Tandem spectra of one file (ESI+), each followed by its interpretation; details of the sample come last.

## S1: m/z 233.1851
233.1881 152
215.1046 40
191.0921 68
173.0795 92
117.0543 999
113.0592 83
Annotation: Small ions: 117.0543 C5H9O3+. Candidate ion formulas, none certain: C11H25N2O3+, score 0.17. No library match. tR 3.0 min.

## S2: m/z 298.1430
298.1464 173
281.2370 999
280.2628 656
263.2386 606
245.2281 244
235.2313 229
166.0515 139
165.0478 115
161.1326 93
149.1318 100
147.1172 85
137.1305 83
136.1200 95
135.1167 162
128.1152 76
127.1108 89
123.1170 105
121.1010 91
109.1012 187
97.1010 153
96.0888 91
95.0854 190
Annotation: Small ions: 161.1326 C12H17+, 149.1318 C11H17+, 147.1172 C11H15+, 135.1167 C10H15+, 123.1170 C9H15+, 121.1010 C9H13+, 109.1012 C8H13+, 97.1010 C7H13+, 95.0854 C7H11+. No confident formula. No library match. tR 6.9 min.

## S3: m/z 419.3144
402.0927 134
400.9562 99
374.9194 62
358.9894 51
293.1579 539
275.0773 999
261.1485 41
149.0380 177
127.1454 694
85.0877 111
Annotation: Ion formula probably C26H43O4+. Much of the strong signal is not assigned to this ion. tR 1.5 min.

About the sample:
Organism: Mus musculus
Acquired on: LTQ Orbitrap Velos
Preparation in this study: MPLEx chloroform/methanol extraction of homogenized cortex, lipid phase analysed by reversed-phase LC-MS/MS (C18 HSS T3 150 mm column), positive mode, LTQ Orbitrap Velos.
Strain: C57BL/6J
Treatment: wild-type West Nile virus
Time: 2 days
Material: brain cortex
Method: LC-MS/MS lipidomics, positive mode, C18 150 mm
Extract: MPLEx chloroform/methanol, lipid phase
Title: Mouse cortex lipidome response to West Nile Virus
